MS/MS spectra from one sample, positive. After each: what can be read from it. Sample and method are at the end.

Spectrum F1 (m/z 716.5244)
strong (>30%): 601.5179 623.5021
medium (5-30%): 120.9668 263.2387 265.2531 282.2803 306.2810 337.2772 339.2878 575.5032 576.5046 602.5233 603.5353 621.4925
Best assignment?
Tentative composition C39H75NO8P+. Observed at 639 s.

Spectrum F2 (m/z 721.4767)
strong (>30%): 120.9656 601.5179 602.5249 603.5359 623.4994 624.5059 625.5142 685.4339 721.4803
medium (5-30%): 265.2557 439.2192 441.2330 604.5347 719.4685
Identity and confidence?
Likely the lipid PA 36:3 (C39H71O8P, [M+Na]+). Observed at 724 s.

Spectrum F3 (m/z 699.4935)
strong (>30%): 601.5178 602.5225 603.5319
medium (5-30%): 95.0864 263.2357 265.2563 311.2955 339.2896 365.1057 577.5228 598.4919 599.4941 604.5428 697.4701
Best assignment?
Losses from the precursor: H3PO4 to 601.5178. Small ions: 95.0864 C7H11+. No confident formula. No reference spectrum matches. Observed at 694 s.

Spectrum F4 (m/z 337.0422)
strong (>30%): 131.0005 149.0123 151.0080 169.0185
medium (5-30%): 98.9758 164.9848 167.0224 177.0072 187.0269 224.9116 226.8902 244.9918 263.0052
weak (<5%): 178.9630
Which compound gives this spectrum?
Likely metal adduct ion. Observed at 805 s.

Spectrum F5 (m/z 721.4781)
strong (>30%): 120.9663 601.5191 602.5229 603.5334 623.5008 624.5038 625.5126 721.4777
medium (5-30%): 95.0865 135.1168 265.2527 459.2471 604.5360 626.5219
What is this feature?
Likely the lipid PA 36:3 (C39H71O8P, [M+Na]+). Observed at 660 s.

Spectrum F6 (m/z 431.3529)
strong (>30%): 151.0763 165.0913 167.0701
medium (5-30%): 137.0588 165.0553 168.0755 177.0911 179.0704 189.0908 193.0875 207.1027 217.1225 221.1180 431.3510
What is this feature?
Ion C28H47O3+, likely [M+H]+ of C28H46O3; structure open. Observed at 638 s.
Fragment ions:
431.3510 C28H47O3+ precursor
221.1180 C13H17O3+
217.1225 C14H17O2+
207.1027 C12H15O3+
189.0908 C12H13O2+
179.0704 C10H11O3+
177.0911 C11H13O2+
167.0701 C9H11O3+
165.0913 C10H13O2+
165.0553 C9H9O3+
151.0763 C9H11O2+
Ranked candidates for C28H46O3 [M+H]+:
11% CC1=C(C)C2=C(CCC(C)(CCCC(C)CCCC(C)CCCC(C)C)O2)C(=O)C1=O
6% CC(=CCC1=C(O)C(C)=C(C)C(=O)C1=O)CCCC(C)CCCC(C)CCCC(C)C
5% Cc1c(O)cc2c(c1C)OC(C)(CCCC(C)CCCC(C)CCCC(C)C)CC2=O
3% Cc1c(O)cc2c(c1C=O)OC(C)(CCCC(C)CCCC(C)CCCC(C)C)CC2
75% not listed

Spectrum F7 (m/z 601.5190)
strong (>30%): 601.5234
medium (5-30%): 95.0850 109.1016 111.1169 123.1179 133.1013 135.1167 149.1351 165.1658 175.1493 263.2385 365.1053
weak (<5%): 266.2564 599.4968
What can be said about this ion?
Small ions: 135.1167 C10H15+, 133.1013 C10H13+, 111.1169 C8H15+, 109.1016 C8H13+. No confident formula. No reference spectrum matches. Observed at 642 s.

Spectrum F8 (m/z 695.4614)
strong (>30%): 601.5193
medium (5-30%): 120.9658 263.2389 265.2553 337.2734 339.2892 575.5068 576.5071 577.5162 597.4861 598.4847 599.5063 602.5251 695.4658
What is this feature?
Ion formula C37H69NaO8P+; adduct and structure open. Another ion of the same compound would help confirm this. Much of the strong signal is not assigned to this ion. Observed at 652 s.

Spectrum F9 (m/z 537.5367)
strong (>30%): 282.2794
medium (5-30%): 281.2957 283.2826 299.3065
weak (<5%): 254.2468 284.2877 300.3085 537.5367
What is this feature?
[M+H]+ of C34H68N2O2; a weak lead is N-[2-(hexadecanoylamino)ethyl]hexadecanamide, CCCCCCCCCCCCCCCC(=O)NCCNC(=O)CCCCCCCCCCCCCCC or something close to it. Class: Fatty Acyls. Observed at 720 s.
Fragment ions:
537.5367 C34H69N2O2+ precursor
299.3065 C18H39N2O+
282.2794 C18H36NO+
281.2957 C18H37N2+
Ranked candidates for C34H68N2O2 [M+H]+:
68% N-[2-(hexadecanoylamino)ethyl]hexadecanamide, CCCCCCCCCCCCCCCC(=O)NCCNC(=O)CCCCCCCCCCCCCCC
32% not listed

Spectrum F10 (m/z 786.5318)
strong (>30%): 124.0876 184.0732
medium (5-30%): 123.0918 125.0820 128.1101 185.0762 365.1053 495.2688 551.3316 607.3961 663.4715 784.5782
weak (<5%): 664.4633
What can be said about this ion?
Small ions: 124.0876 C6H10N3+, 123.0918 C7H11N2+. No confident formula. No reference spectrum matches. Observed at 709 s.

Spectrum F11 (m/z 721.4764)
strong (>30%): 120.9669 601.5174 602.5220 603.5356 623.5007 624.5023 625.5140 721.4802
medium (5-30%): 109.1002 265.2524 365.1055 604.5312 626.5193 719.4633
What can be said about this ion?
Likely the lipid PA 36:3 (C39H71O8P, [M+Na]+). Observed at 691 s.

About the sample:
Source given for the study: food metagenome
Acquired on: maXis
Sample: method: C18 RP-UHPLC, positive mode, Bruker maXis Impact; extract: ethanol extraction; material: Monster Energy; beverage category: soda
Title: GFOP beverage
Keywords: food, beverage
